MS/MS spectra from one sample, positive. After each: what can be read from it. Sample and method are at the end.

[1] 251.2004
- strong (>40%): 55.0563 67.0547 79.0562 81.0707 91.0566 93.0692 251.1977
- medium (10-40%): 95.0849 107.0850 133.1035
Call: The ion is C16H27O2+. This scan alone may not settle the call. RT 314 s.

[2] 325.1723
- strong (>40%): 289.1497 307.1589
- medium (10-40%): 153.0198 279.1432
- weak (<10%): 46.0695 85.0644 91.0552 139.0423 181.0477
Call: Precursor loses 2 H2O to 289.1497. Low-mass fragments fit 91.0552 C7H7+. Formula: undetermined. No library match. RT 314 s.

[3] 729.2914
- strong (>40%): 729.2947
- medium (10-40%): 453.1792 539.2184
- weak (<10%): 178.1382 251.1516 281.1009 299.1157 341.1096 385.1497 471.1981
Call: Best ion formula, uncertain: C32H50NaO17+. This ion alone may not settle the call. RT 314 s.
Peaks:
- 729.2947 = C32H50NaO17+ precursor
- 539.2184 = C19H39O17+ (loss of C13H11Na)
- 471.1981 = C24H32NaO8+
- 341.1096 = C12H21O11+

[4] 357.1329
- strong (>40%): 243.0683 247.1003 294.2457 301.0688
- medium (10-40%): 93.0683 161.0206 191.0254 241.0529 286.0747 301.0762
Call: Best ion formula, uncertain: C20H21O6+. The call may need more than this one scan. Much of the strong signal is not assigned to this ion. RT 315 s.

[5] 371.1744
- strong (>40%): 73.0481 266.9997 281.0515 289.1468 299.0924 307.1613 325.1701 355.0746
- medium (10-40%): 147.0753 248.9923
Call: The ion is C22H24N2NaO2+. This ion alone may not settle the call. Much of the strong signal is not assigned to this ion. RT 315 s.

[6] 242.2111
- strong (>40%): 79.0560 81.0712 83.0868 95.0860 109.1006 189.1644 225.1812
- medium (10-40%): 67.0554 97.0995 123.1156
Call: Best ion formula, uncertain: C14H28NO2+. This scan alone may not settle the call. RT 316 s.
Peaks:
- 189.1644 = C14H21+ (loss of 2 H2O + NH3)
- 109.1006 = C8H13+ (loss of C6H15NO2)
- 95.0860 = C7H11+ (loss of C7H17NO2)
- 83.0868 = C6H11+ (loss of C8H17NO2)
- 81.0712 = C6H9+ (loss of C8H19NO2)
- 67.0554 = C5H7+ (loss of C9H21NO2)

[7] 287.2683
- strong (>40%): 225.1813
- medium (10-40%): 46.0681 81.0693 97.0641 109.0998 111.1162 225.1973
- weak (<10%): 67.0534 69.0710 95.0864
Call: Low-mass fragments fit 111.1162 C8H15+, 69.0710 C5H9+. Formula: undetermined. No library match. RT 317 s.

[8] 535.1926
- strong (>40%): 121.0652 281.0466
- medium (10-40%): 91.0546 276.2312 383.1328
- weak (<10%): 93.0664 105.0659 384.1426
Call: Low-mass fragments fit 91.0546 C7H7+. Formula candidates: C25H31N2O11+, score 0.16. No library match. RT 318 s.

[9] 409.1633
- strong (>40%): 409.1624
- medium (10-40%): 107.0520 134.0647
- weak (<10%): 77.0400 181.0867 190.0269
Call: The ion is C22H26NaO6+. This ion alone may not settle the call. RT 322 s.

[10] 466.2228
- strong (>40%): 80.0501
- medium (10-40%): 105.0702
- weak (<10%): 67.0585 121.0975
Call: Best ion formula, uncertain: C27H32NO6+. RT 323 s.
Peaks:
- 105.0702 = C8H9+
- 80.0501 = C5H6N+

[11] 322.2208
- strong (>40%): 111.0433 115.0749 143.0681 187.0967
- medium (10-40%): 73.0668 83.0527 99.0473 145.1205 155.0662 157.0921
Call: Formula: undetermined. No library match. RT 324 s.

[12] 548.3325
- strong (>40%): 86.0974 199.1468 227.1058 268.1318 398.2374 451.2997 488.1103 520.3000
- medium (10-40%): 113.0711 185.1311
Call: Precursor loses C2H4 to 520.3000. Low-mass fragments fit 113.0711 C5H9N2O+, 86.0974 C5H12N+. Possible markers: 86.0974 (leucine or isoleucine immonium). Formula: undetermined. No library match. RT 324 s.

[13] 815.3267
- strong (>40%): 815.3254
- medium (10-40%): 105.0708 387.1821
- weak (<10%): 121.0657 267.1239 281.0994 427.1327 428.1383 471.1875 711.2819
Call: Best ion formula, uncertain: C36H56NaO19+. This ion alone may not settle the call. RT 328 s.
Peaks:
- 815.3254 = C36H56NaO19+ precursor
- 387.1821 = C22H27O6+
- 281.0994 = C12H18NaO6+
- 267.1239 = C14H19O5+
- 121.0657 = C8H9O+
- 105.0708 = C8H9+

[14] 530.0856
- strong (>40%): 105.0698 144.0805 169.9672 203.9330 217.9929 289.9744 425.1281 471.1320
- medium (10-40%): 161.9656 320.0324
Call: Low-mass fragments fit 144.0805 C10H10N+, 105.0698 C8H9+. Formula: undetermined. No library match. RT 329 s.

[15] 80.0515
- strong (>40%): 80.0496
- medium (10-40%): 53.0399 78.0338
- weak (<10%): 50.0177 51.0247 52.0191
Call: The ion is C5H6N+. RT 338 s.

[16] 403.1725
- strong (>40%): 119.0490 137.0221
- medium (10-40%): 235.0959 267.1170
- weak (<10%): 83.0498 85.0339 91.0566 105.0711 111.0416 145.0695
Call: Ion C22H27O7+, likely [M+H]+ of C22H26O7; structure open. This scan alone may not settle the call. RT 340 s.
Peaks:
- 267.1170 = C21H15+ (loss of CH12O7)
- 235.0959 = C13H15O4+ (loss of C9H12O3)
- 119.0490 = C8H7O+
- 105.0711 = C8H9+
Possible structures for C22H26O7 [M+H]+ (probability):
- Cc1ccc(C2OC3COC(c4ccc(CO)cc4)OC3C(C(O)CO)O2)cc1 (in silico), p=5%
- Cc1ccc(C2OCC3OC(c4ccc(CO)cc4)OC(C(O)CO)C3O2)cc1 (in silico), p=3%
- Cc1ccc(C(=O)OCC(O)C(O)C(O)C2COC(c3ccc(C)cc3)O2)cc1 (in silico), p=3%
- something else, p=89%

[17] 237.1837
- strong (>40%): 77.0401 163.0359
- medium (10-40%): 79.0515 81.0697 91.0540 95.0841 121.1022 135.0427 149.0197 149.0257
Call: Low-mass fragments fit 91.0540 C7H7+, 81.0697 C6H9+. Formula: undetermined. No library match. RT 341 s.

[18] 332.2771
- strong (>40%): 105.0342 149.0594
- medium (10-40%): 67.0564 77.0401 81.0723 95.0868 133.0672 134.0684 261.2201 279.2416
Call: Best ion formula, uncertain: C18H38NO4+. This scan alone may not settle the call. RT 350 s.

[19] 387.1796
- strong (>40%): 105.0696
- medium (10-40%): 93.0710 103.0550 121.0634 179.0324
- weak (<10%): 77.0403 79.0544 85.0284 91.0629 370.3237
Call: Ion C22H27O6+, likely [M+H]+ of C22H26O6; structure open. RT 353 s.
Peaks:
- 105.0696 = C8H9+
- 103.0550 = C8H7+
- 93.0710 = C7H9+
- 85.0284 = C4H5O2+
- 79.0544 = C6H7+
Possible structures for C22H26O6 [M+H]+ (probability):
- Cc1ccc(C2OC3COC(c4ccc(C)cc4)OC3C(C(O)CO)O2)cc1, p=51%
- Cc1ccc(C2OCC(C3OC(c4ccc(C)cc4)OC3C(O)CO)O2)cc1, p=5%
- Cc1ccc(C2OCC(C(O)C(O)C3COC(c4ccc(C)cc4)O3)O2)cc1, p=4%
- something else, p=40%

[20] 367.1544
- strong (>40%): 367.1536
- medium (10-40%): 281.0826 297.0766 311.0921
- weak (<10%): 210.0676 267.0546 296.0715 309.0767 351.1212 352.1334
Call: Best ion formula, uncertain: C22H23O5+. RT 354 s.
Peaks:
- 367.1536 = C22H23O5+ precursor
- 351.1212 = C21H19O5+ (loss of CH4)
- 311.0921 = C18H15O5+ (loss of C4H8)
- 309.0767 = C18H13O5+ (loss of C4H10)
- 297.0766 = C17H13O5+ (loss of C5H10)
- 281.0826 = C17H13O4+ (loss of C5H10O)

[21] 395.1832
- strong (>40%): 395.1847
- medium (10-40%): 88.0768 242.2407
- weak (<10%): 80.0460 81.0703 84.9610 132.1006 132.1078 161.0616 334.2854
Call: The ion is C22H28NaO5+. This ion alone may not settle the call. RT 355 s.

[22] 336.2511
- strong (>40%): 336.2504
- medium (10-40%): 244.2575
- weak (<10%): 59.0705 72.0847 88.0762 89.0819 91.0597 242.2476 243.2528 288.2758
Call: Low-mass fragments fit 88.0762 C4H10NO+. Formula: undetermined. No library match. RT 356 s.

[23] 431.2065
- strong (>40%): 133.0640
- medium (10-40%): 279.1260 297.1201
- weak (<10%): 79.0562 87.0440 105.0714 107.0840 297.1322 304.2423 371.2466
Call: Best ion formula, uncertain: C24H31O7+. This scan alone may not settle the call. RT 356 s.
Peaks:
- 133.0640 = C9H9O+

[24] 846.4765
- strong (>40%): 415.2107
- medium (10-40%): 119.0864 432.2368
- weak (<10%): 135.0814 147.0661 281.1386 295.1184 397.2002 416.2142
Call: Low-mass fragments fit 135.0814 C9H11O+, 119.0864 C9H11+. Formula: undetermined. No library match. RT 359 s.

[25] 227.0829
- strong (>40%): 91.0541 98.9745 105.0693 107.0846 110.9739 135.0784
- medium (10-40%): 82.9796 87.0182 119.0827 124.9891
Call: Low-mass fragments fit 91.0541 C7H7+. Possible markers: 91.0541 (benzyl or tropylium). Formula: undetermined. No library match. RT 360 s.

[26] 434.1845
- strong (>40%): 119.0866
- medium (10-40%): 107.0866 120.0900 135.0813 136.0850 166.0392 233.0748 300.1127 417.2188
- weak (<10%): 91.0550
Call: Low-mass fragments fit 135.0813 C9H11O+, 119.0866 C9H11+, 107.0866 C8H11+, 91.0550 C7H7+. Formula: undetermined. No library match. RT 361 s.

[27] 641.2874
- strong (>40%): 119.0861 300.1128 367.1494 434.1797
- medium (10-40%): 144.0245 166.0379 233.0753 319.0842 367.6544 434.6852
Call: Low-mass fragments fit 119.0861 C9H11+. Formula: undetermined. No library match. RT 361 s.

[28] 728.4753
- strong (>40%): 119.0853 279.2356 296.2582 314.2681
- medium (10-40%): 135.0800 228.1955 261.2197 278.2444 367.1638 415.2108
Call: Low-mass fragments fit 119.0853 C9H11+. Formula: undetermined. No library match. RT 361 s.

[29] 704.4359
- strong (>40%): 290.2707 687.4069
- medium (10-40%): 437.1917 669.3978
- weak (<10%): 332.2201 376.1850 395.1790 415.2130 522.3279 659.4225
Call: Precursor loses NH3 to 687.4069, H2O + NH3 to 669.3978. Formula: undetermined. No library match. RT 363 s.

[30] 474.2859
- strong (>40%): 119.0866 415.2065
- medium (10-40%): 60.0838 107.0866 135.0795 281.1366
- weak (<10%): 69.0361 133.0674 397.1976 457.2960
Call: Low-mass fragments fit 119.0866 C9H11+, 107.0866 C8H11+. Formula: undetermined. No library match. RT 363 s.

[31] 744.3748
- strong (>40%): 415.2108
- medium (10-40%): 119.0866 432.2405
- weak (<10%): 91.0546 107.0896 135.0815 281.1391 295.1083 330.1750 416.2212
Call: Low-mass fragments fit 135.0815 C9H11O+, 119.0866 C9H11+. Formula candidates: C43H54NO10+, score 0.14. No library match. RT 363 s.

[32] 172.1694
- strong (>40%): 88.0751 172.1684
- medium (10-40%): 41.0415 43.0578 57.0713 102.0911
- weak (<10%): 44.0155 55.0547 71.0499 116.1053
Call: Low-mass fragments fit 88.0751 C4H10NO+, 71.0499 C4H7O+, 55.0547 C4H7+. Formula: undetermined. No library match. RT 365 s.

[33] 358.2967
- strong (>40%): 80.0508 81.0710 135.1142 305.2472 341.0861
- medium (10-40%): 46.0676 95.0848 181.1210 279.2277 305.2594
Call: Low-mass fragments fit 81.0710 C6H9+, 80.0508 C5H6N+. Formula: undetermined. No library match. RT 366 s.

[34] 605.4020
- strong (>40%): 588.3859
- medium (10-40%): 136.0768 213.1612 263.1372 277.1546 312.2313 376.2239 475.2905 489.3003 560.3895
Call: Best ion formula, uncertain: C31H53N6O6+. RT 366 s.

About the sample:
Mass spectrometer: TripleTOF 5600
Run details: method: positive mode, TripleTOF 5600; run type: pooled QC
Title: Nitrogen deposition soil samples
